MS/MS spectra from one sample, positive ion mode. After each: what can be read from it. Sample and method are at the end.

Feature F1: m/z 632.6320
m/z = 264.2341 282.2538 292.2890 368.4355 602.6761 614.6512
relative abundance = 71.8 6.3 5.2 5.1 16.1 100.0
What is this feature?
Ion formula C42H82NO2+; adduct and structure open. A better scan would help confirm this. Much of the strong signal is not assigned to this ion. Eluted at 65.5 min.

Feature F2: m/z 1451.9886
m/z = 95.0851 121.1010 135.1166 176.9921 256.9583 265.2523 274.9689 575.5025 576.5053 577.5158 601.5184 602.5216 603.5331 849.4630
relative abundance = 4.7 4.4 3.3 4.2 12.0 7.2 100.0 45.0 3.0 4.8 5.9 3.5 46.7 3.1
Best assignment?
Ion C79H146NaO17P2+, likely [M+Na]+ of C79H146O17P2; structure open. Likely class: Glycerophospholipids. Confidence 0.79. Eluted at 66.6 min.
Assigned peaks: 274.9689 C3H10NaO9P2+; 265.2523 C18H33O+; 256.9583 C3H8NaO8P2+; 176.9921 C3H7NaO5P+; 121.1010 C9H13+; 95.0851 C7H11+

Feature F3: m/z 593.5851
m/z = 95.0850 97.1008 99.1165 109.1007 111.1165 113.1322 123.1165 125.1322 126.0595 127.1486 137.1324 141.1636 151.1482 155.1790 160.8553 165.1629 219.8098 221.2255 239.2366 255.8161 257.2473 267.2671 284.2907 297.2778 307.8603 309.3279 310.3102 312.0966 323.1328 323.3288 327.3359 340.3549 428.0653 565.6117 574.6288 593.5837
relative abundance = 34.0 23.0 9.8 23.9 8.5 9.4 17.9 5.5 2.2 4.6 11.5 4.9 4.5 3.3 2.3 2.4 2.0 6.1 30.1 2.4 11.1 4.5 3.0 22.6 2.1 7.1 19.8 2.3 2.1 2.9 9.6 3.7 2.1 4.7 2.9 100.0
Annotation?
Ion formula probably C39H77O3+. A better scan would help confirm this. Confidence 0.71. Eluted at 66.9 min.
Assigned peaks: 593.5837 precursor; 297.2778 C19H37O2+; 267.2671 C18H35O+; 257.2473 C16H33O2+; 239.2366 C16H31O+; 221.2255 C16H29+; 165.1629 C12H21+; 155.1790 C11H23+; 151.1482 C11H19+; 141.1636 C10H21+; 137.1324 C10H17+; 127.1486 C9H19+; 125.1322 C9H17+; 123.1165 C9H15+; 113.1322 C8H17+; 111.1165 C8H15+; 109.1007 C8H13+; 99.1165 C7H15+; 97.1008 C7H13+; 95.0850 C7H11+

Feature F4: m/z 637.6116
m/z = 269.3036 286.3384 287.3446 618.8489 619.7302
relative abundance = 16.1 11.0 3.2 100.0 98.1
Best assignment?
Likely inorganic or metal-containing ion. Confidence 0.80. Eluted at 67.0 min.

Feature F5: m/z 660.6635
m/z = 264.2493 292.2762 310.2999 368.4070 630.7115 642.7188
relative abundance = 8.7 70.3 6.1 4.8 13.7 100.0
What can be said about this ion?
Ion formula C44H86NO2+; adduct and structure open. A better scan would help confirm this. Eluted at 67.0 min.

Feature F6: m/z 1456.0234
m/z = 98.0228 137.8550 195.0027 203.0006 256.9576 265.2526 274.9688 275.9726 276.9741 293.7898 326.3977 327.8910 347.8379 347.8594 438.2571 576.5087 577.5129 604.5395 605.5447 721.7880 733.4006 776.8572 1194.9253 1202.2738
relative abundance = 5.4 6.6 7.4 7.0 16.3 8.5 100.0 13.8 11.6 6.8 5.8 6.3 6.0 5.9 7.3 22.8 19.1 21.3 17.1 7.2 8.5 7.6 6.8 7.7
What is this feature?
Ion formula probably C81H149O17P2+. This ion alone may not settle the call. Eluted at 66.6 min.

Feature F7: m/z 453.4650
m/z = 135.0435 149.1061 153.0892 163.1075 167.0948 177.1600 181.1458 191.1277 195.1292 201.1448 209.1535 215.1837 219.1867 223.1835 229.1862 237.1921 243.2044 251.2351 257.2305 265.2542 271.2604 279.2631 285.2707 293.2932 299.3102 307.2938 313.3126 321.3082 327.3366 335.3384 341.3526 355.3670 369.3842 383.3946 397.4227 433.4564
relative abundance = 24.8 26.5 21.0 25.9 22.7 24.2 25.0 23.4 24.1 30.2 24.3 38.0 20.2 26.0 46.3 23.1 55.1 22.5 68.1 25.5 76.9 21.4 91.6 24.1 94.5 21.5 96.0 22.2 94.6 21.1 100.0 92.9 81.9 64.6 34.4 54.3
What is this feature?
Ion formula probably C30H61O2+. Much of the strong signal is not assigned to this ion. Eluted at 65.8 min.

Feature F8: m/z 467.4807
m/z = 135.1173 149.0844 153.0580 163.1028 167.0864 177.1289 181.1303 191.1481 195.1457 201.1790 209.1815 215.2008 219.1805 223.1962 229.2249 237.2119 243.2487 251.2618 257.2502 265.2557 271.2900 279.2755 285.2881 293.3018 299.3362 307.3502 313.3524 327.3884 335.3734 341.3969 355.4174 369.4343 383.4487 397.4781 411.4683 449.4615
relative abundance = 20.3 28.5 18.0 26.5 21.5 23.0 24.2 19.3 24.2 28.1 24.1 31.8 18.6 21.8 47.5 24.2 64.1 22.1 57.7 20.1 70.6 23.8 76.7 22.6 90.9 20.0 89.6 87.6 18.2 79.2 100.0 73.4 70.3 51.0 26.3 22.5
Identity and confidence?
Ion formula probably C31H63O2+. A better scan would help confirm this. Much of the strong signal is not assigned to this ion. Eluted at 66.7 min.

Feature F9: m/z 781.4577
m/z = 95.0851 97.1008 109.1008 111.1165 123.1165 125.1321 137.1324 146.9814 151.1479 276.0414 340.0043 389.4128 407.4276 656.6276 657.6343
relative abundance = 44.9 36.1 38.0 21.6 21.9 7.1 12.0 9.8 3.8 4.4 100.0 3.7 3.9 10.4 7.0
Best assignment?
Fragments with one fitting formula: 137.1324 C10H17+, 125.1321 C9H17+, 123.1165 C9H15+, 111.1165 C8H15+, 109.1008 C8H13+, 97.1008 C7H13+, 95.0851 C7H11+. No formula scored well. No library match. Eluted at 65.8 min.

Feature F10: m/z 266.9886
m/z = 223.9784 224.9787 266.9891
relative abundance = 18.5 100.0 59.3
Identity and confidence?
Likely inorganic or metal-containing ion. Confidence 0.80. Eluted at 67.2 min.

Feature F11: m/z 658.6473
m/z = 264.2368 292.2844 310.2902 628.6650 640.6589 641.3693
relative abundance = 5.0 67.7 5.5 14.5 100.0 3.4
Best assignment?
Ion formula C44H84NO2+; adduct and structure open. A better scan would help confirm this. Much of the strong signal is not assigned to this ion. Eluted at 65.4 min.

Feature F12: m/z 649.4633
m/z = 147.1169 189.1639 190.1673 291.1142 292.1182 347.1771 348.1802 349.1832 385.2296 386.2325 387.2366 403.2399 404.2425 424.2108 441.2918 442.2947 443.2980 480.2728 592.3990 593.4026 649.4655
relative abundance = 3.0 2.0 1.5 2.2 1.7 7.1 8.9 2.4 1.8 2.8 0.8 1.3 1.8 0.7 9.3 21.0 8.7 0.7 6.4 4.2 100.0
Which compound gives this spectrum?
Ion formula probably C42H64O3P+. What was isolated is the M+2 isotope of that ion. Eluted at 65.5 min.

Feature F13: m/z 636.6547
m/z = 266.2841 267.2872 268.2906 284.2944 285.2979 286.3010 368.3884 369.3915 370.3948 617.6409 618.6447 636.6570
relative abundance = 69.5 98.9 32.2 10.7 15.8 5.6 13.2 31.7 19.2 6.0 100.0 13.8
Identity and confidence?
Ion formula probably C42H84NO2+. What was isolated is the M+2 isotope of that ion. Eluted at 65.9 min.

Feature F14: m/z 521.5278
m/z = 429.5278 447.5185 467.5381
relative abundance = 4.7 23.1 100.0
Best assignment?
Likely inorganic or metal-containing ion. A better scan would help confirm this. Confidence 0.78. Eluted at 66.7 min.

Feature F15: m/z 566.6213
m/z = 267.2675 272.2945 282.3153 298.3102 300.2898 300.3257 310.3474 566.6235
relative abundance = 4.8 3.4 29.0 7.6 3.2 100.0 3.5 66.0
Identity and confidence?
Ion formula probably C38H80NO+. A better scan would help confirm this. Confidence 0.68. Eluted at 67.2 min.
Assigned peaks: 566.6235 precursor; 300.3257 C19H42NO+; 298.3102 C19H40NO+; 282.3153 C19H40N+; 267.2675 C18H35O+

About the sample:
Organism or sample type: Homo sapiens
Instrument: LTQ Orbitrap Velos
Preparation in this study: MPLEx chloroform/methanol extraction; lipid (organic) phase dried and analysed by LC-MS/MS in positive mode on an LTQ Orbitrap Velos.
Treatment: MERS-CoV delta4b mutant infection
Material: Calu-3 2B4 cells
Method: lipidomics, positive mode
Time: 24 hours
Dataset: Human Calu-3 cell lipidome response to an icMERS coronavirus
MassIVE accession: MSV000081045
